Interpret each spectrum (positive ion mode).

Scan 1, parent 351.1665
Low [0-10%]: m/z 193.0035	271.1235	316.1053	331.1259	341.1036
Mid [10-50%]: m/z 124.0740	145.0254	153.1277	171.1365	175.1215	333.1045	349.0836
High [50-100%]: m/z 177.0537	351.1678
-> Unassigned. It comes off at 98 s.

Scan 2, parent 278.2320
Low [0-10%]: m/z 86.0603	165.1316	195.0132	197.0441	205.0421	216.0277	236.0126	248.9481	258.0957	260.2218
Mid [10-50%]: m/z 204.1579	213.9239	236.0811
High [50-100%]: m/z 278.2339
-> Mass differences fit H2O to 260.2218. It comes off at 184 s.

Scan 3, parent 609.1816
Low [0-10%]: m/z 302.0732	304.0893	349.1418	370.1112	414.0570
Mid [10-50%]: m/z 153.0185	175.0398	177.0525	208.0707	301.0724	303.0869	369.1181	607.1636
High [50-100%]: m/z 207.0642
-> Composition C28H33O15+; not identified further. It comes off at 200 s.

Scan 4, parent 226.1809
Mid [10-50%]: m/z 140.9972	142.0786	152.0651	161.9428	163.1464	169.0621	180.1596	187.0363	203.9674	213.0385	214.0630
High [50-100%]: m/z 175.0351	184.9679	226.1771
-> No confident match or formula. It comes off at 257 s.

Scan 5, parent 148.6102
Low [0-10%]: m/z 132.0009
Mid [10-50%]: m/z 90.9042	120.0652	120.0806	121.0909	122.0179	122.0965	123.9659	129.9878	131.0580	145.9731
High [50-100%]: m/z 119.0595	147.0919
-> Not annotated. It comes off at 288 s.

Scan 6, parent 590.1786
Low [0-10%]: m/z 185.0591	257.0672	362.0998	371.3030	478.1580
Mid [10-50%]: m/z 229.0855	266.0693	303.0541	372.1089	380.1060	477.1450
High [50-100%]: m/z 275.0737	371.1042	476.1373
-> Formula candidates: C21H33N3NaO15+ 0.10. It comes off at 325 s.

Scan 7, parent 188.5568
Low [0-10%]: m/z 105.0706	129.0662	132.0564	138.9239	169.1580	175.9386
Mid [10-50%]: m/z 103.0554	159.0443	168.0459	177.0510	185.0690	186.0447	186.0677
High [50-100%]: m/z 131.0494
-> No confident match or formula. It comes off at 364 s.

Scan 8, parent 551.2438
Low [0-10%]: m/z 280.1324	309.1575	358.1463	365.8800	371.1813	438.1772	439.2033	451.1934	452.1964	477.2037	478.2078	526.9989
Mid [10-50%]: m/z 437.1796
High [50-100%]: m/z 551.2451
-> Mass differences fit C6H12O6 to 371.1813. It comes off at 376 s.

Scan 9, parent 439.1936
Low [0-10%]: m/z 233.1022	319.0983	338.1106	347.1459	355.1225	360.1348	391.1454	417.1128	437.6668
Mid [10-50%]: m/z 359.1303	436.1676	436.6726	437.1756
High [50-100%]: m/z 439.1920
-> Best ion formula, uncertain: C20H32NaO9+. It comes off at 394 s.

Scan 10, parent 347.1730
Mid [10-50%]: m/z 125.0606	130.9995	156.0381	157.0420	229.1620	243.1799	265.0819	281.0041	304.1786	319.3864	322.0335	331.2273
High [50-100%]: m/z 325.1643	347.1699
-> No confident match or formula. It comes off at 416 s.

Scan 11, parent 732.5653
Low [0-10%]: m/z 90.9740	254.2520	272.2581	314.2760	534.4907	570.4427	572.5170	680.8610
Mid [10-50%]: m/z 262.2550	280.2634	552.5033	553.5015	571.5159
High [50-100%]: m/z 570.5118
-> Mass differences fit C6H10O5 to 570.5118, C6H12O6 to 552.5033. It comes off at 677 s.

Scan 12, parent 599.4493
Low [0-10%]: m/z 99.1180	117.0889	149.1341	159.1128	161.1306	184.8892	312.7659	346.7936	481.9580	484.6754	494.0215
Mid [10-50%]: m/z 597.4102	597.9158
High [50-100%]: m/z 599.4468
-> Fragments with one fitting formula: 159.1128 C7H15N2O2+. It comes off at 710 s.

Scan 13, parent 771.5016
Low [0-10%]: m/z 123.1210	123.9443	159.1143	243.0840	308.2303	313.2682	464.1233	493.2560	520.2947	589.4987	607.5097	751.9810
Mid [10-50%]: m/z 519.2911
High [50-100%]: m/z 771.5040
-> Unassigned. It comes off at 717 s.

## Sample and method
Sample origin: Citrus sinensis
MS platform: maXis 4G
Preparation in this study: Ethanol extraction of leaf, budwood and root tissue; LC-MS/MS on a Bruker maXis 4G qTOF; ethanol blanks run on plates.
This injection: extract: ethanol; setting: orchard grove; material: Leaf; disease rating: 3.5; genotype: rootstock Sour Orange; health: Sick; strain: Parson Brown scion
Dataset: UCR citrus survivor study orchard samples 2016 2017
